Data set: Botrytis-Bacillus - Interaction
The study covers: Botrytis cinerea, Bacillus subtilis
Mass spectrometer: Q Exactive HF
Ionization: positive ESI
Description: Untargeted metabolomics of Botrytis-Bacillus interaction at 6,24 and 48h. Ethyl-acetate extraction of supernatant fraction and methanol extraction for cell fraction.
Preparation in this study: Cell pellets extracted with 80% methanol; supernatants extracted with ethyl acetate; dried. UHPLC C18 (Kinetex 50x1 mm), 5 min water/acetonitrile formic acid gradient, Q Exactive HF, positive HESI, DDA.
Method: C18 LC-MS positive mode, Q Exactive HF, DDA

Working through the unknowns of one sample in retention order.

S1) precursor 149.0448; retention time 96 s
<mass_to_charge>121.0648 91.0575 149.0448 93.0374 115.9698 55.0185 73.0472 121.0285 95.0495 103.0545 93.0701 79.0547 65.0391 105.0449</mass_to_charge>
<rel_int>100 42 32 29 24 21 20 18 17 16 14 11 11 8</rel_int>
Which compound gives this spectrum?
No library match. No confident formula. Small ions: 105.0449 C6H5N2+, 95.0495 C6H7O+, 79.0547 C6H7+.

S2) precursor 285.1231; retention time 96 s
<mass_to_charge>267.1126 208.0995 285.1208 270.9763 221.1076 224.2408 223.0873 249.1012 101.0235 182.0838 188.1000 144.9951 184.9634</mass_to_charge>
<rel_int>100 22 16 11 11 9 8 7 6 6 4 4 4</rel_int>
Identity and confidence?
Peaks explained: 267.1126 C16H15N2O2+, 223.0873 C14H11N2O+, 221.1076 C15H13N2+, 101.0235 C4H5O3+. Tentatively Fusarindole D, O=C(CCC(O)CO)c1nccc2c1[nH]c1ccccc12 or a related isomer (C16H16N2O3, [M+H]+). Likely class: Harmala alkaloids. Confidence 0.51.
Candidates for C16H16N2O3 [M+H]+, with the chance of each: Fusarindole D, O=C(CCC(O)CO)c1nccc2c1[nH]c1ccccc12: 0.31; Fusarindole E, O=C(c1nccc2c1[nH]c1ccccc12)C(O)CCCO: 0.08; CC(O)C(O)CC(=O)c1nccc2c1[nH]c1ccccc12 (in silico): 0.03; none of these: 0.58

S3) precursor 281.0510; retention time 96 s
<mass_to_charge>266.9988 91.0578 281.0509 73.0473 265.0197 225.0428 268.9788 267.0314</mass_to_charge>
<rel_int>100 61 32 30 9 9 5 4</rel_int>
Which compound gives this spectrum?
Likely siloxane background ion. Confidence 0.95.

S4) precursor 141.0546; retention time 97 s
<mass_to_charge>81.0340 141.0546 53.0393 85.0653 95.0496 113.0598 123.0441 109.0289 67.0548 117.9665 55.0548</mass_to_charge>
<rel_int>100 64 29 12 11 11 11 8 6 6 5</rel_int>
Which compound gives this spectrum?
Assigned ions: 85.0653 C5H9O+, 81.0340 C5H5O+, 53.0393 C4H5+. Likely formula C7H8O3 ([M+H]+, ion C7H9O3+). Confidence 0.73.
Candidates for C7H8O3 [M+H]+, with the chance of each: COCc1ccc(C=O)o1: 0.15; 4-methoxycyclohex-4-ene-1,2-dione, COC1=CCC(=O)C(=O)C1: 0.04; 4-methoxycyclohex-4-ene-1,3-dione, COC1=CCC(=O)CC1=O: 0.03; none of these: 0.78

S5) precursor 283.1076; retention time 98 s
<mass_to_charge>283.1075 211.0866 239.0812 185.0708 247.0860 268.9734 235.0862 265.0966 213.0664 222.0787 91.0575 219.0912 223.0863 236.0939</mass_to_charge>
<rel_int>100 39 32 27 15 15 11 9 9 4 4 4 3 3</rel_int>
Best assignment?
Assigned ions: 239.0812 C14H11N2O2+, 211.0866 C13H11N2O+, 185.0708 C11H9N2O+. Likely formula C16H14N2O3 ([M+H]+, ion C16H15N2O3+). Confidence 0.86.

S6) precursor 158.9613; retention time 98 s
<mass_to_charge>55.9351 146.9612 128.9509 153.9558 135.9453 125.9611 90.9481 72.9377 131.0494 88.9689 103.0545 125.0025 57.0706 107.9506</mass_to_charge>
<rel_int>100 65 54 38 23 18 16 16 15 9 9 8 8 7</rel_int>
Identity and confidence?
Likely inorganic or metal-containing ion. Confidence 0.80.

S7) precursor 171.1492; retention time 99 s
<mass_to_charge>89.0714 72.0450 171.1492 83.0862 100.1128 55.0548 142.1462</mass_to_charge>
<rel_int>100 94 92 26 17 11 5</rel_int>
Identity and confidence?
Peaks explained: 100.1128 C6H14N+, 89.0714 C3H9N2O+, 83.0862 C6H11+, 72.0450 C3H6NO+. Likely formula C9H18N2O ([M+H]+, ion C9H19N2O+). Confidence 0.89.
Candidates for C9H18N2O [M+H]+, with the chance of each: 3-Cyclohexyl-1,1-dimethylurea, CN(C)C(=O)NC1CCCCC1: 0.28; none of these: 0.72

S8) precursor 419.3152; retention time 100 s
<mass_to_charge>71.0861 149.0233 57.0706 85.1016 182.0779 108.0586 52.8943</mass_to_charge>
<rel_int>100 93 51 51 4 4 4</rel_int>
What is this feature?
Peaks explained: 149.0233 C8H5O3+, 71.0861 C5H11+. Likely formula C26H42O4 ([M+H]+, ion C26H43O4+). Confidence 0.98.
Candidates for C26H42O4 [M+H]+, with the chance of each: Diisononyl phthalate, CC(C)CCCCCCOC(=O)c1ccccc1C(=O)OCCCCCCC(C)C: 0.30; Bis(3,5,5-trimethylhexyl) phthalate, CC(CCOC(=O)c1ccccc1C(=O)OCCC(C)CC(C)(C)C)CC(C)(C)C: 0.05; bis(2,4-dimethylheptyl) benzene-1,2-dicarboxylate, CCCC(C)CC(C)COC(=O)c1ccccc1C(=O)OCC(C)CC(C)CCC: 0.03; none of these: 0.62

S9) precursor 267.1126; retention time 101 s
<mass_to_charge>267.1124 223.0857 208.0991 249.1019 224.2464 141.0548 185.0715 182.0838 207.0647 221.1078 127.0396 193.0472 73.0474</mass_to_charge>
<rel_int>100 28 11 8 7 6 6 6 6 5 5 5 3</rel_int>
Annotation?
Ion formula C16H15N2O2+; adduct and structure open. This scan alone may not settle the call.

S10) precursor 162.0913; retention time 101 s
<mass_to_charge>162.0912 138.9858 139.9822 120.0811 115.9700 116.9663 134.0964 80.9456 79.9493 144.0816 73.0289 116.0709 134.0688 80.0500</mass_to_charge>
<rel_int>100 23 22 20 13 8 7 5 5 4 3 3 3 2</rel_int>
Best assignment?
Fragment formulas: 134.0964 C9H12N+, 120.0811 C8H10N+. Best ion formula, uncertain: C10H12NO+.

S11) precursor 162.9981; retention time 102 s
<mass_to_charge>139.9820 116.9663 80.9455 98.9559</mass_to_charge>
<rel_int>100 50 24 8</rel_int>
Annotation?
Likely inorganic or metal-containing ion. Confidence 0.80.

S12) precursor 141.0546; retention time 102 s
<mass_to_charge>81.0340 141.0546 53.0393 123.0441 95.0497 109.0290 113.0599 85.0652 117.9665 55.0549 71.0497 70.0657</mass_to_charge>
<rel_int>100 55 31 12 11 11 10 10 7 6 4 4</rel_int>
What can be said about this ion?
Fragments: 81.0340 C5H5O+, 53.0393 C4H5+. Likely formula C7H8O3 ([M+H]+, ion C7H9O3+). Confidence 0.73.
Candidates for C7H8O3 [M+H]+, with the chance of each: COCc1ccc(C=O)o1: 0.15; 4-methoxycyclohex-4-ene-1,2-dione, COC1=CCC(=O)C(=O)C1: 0.04; 4-methoxycyclohex-4-ene-1,3-dione, COC1=CCC(=O)CC1=O: 0.03; none of these: 0.78

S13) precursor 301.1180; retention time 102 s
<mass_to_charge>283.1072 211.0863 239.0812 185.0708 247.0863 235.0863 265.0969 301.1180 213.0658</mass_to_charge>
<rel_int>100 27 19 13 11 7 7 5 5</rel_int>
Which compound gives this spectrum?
Main product ions: 283.1072 C16H15N2O3+, 239.0812 C14H11N2O2+, 211.0863 C13H11N2O+. [M+H]+ of C16H16N2O4; best candidate, uncertain: 3,4,5-trihydroxy-1-(9H-pyrido[3,4-b]indol-1-yl)pentan-1-one, O=C(CC(O)C(O)CO)c1nccc2c1[nH]c1ccccc12. Likely class: Harmala alkaloids. Confidence 0.64.
Candidates for C16H16N2O4 [M+H]+, with the chance of each: 3,4,5-trihydroxy-1-(9H-pyrido[3,4-b]indol-1-yl)pentan-1-one, O=C(CC(O)C(O)CO)c1nccc2c1[nH]c1ccccc12: 0.64; 3,4,5-trihydroxy-2-(9H-pyrido[3,4-b]indol-1-yl)pentanal, O=CC(c1nccc2c1[nH]c1ccccc12)C(O)C(O)CO: 0.03; none of these: 0.33

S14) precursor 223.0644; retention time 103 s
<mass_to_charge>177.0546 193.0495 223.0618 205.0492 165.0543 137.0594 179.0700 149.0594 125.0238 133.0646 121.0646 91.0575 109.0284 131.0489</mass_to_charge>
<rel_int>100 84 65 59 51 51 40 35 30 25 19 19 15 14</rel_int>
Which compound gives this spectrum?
Likely calcium adduct ion: CaC10H15O3+. Confidence 0.51.

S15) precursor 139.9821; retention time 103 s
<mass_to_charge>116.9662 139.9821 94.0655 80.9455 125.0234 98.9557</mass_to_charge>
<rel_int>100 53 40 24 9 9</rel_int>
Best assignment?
Likely inorganic or metal-containing ion. Confidence 0.80.

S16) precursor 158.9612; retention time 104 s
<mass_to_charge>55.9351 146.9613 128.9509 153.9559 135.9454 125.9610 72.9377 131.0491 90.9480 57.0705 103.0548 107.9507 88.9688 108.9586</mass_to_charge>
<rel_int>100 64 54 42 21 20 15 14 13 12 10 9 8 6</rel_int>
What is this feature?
Likely inorganic or metal-containing ion. Confidence 0.80.

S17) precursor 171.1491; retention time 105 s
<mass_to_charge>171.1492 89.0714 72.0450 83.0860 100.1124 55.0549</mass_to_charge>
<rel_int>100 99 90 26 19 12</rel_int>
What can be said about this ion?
Fragment formulas: 89.0714 C3H9N2O+, 72.0450 C3H6NO+. Likely formula C9H18N2O ([M+H]+, ion C9H19N2O+). Confidence 0.90.
Candidates for C9H18N2O [M+H]+, with the chance of each: 3-Cyclohexyl-1,1-dimethylurea, CN(C)C(=O)NC1CCCCC1: 0.28; none of these: 0.72

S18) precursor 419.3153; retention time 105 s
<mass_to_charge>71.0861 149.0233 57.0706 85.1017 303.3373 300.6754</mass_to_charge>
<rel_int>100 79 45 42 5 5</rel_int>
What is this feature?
Peaks explained: 149.0233 C8H5O3+, 71.0861 C5H11+. Likely formula C26H42O4 ([M+H]+, ion C26H43O4+). Confidence 0.98.
Candidates for C26H42O4 [M+H]+, with the chance of each: Diisononyl phthalate, CC(C)CCCCCCOC(=O)c1ccccc1C(=O)OCCCCCCC(C)C: 0.30; Bis(3,5,5-trimethylhexyl) phthalate, CC(CCOC(=O)c1ccccc1C(=O)OCCC(C)CC(C)(C)C)CC(C)(C)C: 0.05; bis(2,4-dimethylheptyl) benzene-1,2-dicarboxylate, CCCC(C)CC(C)COC(=O)c1ccccc1C(=O)OCC(C)CC(C)CCC: 0.03; none of these: 0.62

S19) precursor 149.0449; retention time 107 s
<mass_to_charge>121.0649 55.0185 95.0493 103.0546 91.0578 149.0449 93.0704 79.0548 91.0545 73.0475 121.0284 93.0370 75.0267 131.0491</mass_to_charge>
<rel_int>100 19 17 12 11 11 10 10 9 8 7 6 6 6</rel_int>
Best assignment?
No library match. No confident formula. Small ions: 95.0493 C6H7O+, 79.0548 C6H7+.

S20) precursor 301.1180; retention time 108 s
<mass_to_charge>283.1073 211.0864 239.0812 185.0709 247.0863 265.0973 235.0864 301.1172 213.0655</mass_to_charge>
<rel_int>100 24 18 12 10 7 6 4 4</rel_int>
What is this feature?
Peaks explained: 283.1073 C16H15N2O3+, 211.0864 C13H11N2O+. [M+H]+ of C16H16N2O4; best candidate, uncertain: 3,4,5-trihydroxy-1-(9H-pyrido[3,4-b]indol-1-yl)pentan-1-one, O=C(CC(O)C(O)CO)c1nccc2c1[nH]c1ccccc12. Likely class: Harmala alkaloids. Confidence 0.64.
Candidates for C16H16N2O4 [M+H]+, with the chance of each: 3,4,5-trihydroxy-1-(9H-pyrido[3,4-b]indol-1-yl)pentan-1-one, O=C(CC(O)C(O)CO)c1nccc2c1[nH]c1ccccc12: 0.64; 3,4,5-trihydroxy-2-(9H-pyrido[3,4-b]indol-1-yl)pentanal, O=CC(c1nccc2c1[nH]c1ccccc12)C(O)C(O)CO: 0.03; none of these: 0.33

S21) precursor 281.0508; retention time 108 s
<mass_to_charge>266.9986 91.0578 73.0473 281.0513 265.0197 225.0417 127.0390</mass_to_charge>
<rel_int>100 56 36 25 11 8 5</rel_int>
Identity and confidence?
Likely siloxane background ion. Confidence 0.95.

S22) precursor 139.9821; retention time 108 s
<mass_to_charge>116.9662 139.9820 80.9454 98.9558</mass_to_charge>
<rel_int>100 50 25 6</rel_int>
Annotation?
Likely inorganic or metal-containing ion. Confidence 0.80.

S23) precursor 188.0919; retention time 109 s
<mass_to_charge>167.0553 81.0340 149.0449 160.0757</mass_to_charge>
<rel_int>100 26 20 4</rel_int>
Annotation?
Likely siloxane background ion. Confidence 0.95.

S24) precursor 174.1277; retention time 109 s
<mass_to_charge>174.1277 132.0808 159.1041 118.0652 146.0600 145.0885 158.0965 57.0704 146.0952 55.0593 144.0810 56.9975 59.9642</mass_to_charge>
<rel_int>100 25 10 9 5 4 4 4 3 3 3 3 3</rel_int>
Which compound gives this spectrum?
Fragments: 158.0965 C11H12N+, 144.0810 C10H10N+, 132.0808 C9H10N+, 118.0652 C8H8N+, 57.0704 C4H9+. [M+H]+ of C12H15N, probably 2,2,4-Trimethyl-1,2-dihydroquinoline, CC1=CC(C)(C)Nc2ccccc21. Confidence 0.84.
Candidates for C12H15N [M+H]+, with the chance of each: 2,2,4-Trimethyl-1,2-dihydroquinoline, CC1=CC(C)(C)Nc2ccccc21: 0.84; none of these: 0.16

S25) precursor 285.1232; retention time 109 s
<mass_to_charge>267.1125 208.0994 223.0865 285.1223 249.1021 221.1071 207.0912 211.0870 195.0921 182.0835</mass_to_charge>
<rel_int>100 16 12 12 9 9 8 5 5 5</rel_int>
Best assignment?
Peaks explained: 267.1125 C16H15N2O2+, 223.0865 C14H11N2O+. Tentatively Fusarindole D, O=C(CCC(O)CO)c1nccc2c1[nH]c1ccccc12 or a related isomer (C16H16N2O3, [M+H]+). Likely class: Harmala alkaloids. Confidence 0.51.
Candidates for C16H16N2O3 [M+H]+, with the chance of each: Fusarindole D, O=C(CCC(O)CO)c1nccc2c1[nH]c1ccccc12: 0.31; Fusarindole E, O=C(c1nccc2c1[nH]c1ccccc12)C(O)CCCO: 0.08; CC(O)C(O)CC(=O)c1nccc2c1[nH]c1ccccc12 (in silico): 0.03; none of these: 0.58

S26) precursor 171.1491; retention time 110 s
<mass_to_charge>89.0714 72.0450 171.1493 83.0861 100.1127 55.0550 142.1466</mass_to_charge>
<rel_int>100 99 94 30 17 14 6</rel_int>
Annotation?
Fragments: 89.0714 C3H9N2O+, 72.0450 C3H6NO+. Likely formula C9H18N2O ([M+H]+, ion C9H19N2O+). Confidence 0.89.
Candidates for C9H18N2O [M+H]+, with the chance of each: 3-Cyclohexyl-1,1-dimethylurea, CN(C)C(=O)NC1CCCCC1: 0.28; none of these: 0.72

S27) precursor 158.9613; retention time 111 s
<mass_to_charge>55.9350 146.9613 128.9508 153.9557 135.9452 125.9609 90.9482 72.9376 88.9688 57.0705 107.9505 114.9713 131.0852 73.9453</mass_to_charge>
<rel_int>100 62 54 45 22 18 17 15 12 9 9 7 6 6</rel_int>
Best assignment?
Likely inorganic or metal-containing ion. Confidence 0.80.

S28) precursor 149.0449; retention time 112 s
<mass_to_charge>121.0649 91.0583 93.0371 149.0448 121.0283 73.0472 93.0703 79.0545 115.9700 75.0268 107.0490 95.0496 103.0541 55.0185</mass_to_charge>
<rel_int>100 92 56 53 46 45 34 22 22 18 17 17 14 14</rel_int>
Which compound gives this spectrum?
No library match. No confident formula. Small ions: 95.0496 C6H7O+, 79.0545 C6H7+.

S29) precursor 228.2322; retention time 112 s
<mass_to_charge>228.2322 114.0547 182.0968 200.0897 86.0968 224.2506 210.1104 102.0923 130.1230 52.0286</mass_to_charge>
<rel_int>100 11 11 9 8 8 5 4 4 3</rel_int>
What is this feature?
Ion formula C14H30NO+; adduct and structure open. This scan alone may not settle the call.
